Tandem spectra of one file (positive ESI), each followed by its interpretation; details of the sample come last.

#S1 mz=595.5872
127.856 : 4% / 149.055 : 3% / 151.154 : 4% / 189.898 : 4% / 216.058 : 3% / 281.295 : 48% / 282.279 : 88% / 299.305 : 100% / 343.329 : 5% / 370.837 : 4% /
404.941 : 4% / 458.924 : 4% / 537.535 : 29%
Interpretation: Formula candidates: C36H75N4O2+ 0.25. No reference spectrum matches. Elutes at 3446 s.

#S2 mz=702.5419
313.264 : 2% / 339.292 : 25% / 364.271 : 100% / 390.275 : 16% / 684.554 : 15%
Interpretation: Ion formula probably C39H77NO7P+. Elutes at 3465 s.

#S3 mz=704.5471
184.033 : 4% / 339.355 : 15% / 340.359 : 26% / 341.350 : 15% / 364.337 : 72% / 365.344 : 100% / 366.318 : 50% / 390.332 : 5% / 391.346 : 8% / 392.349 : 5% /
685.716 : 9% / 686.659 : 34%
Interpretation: Ion formula probably C39H77NO7P+. The selected precursor is its M+2 isotope peak. Elutes at 3469 s.

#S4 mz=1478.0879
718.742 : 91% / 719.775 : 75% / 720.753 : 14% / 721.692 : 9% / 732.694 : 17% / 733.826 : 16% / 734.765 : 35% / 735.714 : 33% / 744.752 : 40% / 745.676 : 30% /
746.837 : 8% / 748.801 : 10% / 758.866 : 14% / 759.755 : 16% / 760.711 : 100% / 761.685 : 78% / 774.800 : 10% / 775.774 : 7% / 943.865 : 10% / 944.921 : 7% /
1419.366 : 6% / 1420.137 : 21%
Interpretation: Ion formula probably C82H156N2NaO14P2+. Another ion of the same compound would help confirm this. Some main peaks are unassigned, so the spectrum may be mixed. Elutes at 3470 s.

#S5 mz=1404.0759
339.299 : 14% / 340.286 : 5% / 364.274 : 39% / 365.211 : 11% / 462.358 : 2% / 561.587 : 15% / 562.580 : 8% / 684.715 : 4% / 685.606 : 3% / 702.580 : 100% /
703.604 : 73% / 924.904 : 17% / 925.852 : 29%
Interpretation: Ion formula C78H153N2O14P2+; adduct and structure open. Another ion of the same compound would help confirm this. Some main peaks are unassigned, so the spectrum may be mixed. Elutes at 3472 s.

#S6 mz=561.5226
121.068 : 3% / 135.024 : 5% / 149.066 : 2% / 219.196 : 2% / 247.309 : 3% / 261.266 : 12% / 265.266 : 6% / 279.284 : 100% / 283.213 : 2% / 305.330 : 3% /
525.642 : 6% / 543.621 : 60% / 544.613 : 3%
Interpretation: Ion formula probably C37H69O3+. This scan alone may not settle the call. Some main peaks are unassigned, so the spectrum may be mixed. Elutes at 3474 s.

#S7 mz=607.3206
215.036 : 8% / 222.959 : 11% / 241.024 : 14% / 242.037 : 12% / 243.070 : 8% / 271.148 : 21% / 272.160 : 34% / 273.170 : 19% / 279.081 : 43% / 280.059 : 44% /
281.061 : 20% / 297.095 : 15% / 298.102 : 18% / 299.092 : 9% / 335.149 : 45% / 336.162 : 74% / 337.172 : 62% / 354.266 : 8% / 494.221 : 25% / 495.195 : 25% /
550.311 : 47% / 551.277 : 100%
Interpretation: Ion formula probably C33H51O6P2+. The selected precursor is its M+2 isotope peak. Elutes at 3477 s.

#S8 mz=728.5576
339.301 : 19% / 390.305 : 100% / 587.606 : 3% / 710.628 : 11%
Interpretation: A weak lead: PE 36:1, C41H80NO8P, [M+H-H2O]+. This scan alone may not settle the call. Elutes at 3480 s.

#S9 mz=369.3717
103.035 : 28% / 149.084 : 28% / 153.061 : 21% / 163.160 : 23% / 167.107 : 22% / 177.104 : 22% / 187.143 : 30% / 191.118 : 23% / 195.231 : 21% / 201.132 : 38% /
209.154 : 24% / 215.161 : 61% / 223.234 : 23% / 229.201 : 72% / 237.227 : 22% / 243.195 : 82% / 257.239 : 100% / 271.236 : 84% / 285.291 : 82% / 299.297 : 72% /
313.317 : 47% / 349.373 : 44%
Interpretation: Ion formula probably C24H49O2+. Some main peaks are unassigned, so the spectrum may be mixed. Elutes at 3487 s.

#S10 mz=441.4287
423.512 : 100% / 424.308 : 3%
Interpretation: Ion formula probably C28H57O3+. Another ion of the same compound would help confirm this. Some main peaks are unassigned, so the spectrum may be mixed. Elutes at 3492 s.

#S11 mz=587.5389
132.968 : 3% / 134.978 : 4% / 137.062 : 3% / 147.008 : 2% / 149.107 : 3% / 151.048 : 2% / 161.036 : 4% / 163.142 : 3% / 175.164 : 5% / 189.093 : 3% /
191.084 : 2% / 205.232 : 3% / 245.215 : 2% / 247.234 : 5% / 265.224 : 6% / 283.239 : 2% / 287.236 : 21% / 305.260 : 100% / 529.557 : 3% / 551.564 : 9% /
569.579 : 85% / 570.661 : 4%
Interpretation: Ion formula probably C39H71O3+. This scan alone may not settle the call. Some main peaks are unassigned, so the spectrum may be mixed. Elutes at 3496 s.

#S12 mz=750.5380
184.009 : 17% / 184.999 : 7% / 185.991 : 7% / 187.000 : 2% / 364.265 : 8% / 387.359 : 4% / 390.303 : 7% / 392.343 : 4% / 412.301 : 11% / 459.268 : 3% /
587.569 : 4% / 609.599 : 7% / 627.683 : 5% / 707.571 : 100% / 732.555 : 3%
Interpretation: Ion formula probably C41H78NNaO7P+. This scan alone may not settle the call. Elutes at 3496 s.

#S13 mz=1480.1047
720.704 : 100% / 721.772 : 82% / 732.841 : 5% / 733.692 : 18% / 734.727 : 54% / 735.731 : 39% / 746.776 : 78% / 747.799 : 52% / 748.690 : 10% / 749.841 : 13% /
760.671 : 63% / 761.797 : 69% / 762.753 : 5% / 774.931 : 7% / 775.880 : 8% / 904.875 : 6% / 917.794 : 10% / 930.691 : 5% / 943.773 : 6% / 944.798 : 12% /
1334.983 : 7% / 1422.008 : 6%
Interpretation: Ion formula probably C84H157N2O14P2+. Another ion of the same compound would help confirm this. Some main peaks are unassigned, so the spectrum may be mixed. Elutes at 3498 s.

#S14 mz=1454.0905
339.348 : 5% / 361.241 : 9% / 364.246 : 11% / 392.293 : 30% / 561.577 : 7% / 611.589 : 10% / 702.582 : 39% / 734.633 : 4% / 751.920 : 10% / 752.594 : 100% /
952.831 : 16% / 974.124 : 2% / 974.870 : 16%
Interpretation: Ion formula probably C80H156N2NaO14P2+. Another ion of the same compound would help confirm this. Some main peaks are unassigned, so the spectrum may be mixed. Elutes at 3499 s.

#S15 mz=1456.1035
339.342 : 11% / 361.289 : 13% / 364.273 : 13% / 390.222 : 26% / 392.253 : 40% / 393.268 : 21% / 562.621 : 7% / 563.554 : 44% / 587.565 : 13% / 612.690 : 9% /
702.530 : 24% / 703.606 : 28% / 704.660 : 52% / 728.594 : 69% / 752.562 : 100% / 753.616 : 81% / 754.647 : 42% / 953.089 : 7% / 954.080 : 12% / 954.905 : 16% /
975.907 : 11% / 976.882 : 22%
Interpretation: Ion formula probably C82H157N2O14P2+. Another ion of the same compound would help confirm this. Some main peaks are unassigned, so the spectrum may be mixed. Elutes at 3500 s.

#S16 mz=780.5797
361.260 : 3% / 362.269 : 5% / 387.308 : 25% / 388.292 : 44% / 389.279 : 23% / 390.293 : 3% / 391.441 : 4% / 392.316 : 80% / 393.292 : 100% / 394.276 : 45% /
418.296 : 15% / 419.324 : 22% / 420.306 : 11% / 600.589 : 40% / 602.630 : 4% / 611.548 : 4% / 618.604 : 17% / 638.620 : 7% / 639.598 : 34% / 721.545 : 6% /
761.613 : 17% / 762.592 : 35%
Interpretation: Ion formula probably C45H81NO7P+. The selected precursor is its M+2 isotope peak. Elutes at 3509 s.

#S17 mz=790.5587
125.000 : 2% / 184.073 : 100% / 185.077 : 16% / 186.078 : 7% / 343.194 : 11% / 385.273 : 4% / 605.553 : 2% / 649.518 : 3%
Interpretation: Ion formula probably C42H81NO10P+. This scan alone may not settle the call. Elutes at 3511 s.
Assigned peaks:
  184.073 = C5H15NO4P+
  343.194 = C24H25NO+•

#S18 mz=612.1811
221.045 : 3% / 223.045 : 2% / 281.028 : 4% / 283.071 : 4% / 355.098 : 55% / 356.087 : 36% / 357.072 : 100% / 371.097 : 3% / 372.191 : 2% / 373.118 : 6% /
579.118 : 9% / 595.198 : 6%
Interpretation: Likely siloxane background ion. This scan alone may not settle the call. Elutes at 3519 s.

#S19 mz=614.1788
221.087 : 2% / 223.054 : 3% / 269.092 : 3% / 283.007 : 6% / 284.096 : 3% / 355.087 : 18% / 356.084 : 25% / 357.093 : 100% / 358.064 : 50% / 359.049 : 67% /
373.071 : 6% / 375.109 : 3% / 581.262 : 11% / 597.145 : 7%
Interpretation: Formula candidates: C29H32N3O10S+ 0.17. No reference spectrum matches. Elutes at 3520 s.

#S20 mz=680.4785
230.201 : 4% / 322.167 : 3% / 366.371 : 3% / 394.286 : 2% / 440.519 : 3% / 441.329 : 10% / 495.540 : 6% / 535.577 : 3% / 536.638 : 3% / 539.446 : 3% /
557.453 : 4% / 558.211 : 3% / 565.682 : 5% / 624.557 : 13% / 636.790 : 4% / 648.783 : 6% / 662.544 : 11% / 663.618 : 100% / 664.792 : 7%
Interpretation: Ion formula probably C42H67NO4P+. Another ion of the same compound would help confirm this. Some main peaks are unassigned, so the spectrum may be mixed. Elutes at 3522 s.

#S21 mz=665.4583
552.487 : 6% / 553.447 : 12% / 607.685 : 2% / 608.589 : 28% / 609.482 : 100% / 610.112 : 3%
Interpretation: Ion formula C42H64O4P+; adduct and structure open. The selected precursor is its M+2 isotope peak. Elutes at 3522 s.

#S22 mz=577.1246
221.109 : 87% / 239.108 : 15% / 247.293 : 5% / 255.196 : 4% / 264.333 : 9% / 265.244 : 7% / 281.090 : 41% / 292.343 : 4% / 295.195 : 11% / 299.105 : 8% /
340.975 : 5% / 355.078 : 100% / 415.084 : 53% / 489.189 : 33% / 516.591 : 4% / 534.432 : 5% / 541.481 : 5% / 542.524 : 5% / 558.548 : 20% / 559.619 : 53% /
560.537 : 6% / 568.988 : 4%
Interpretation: Likely siloxane background ion. This scan alone may not settle the call. Elutes at 3524 s.

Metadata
Species: Homo sapiens
Instrument: LTQ Orbitrap Velos
Treatment: MERS-CoV delta16 mutant infection
Method: lipidomics, positive mode
Material: Calu-3 2B4 cells
Time: 7 hours
Title: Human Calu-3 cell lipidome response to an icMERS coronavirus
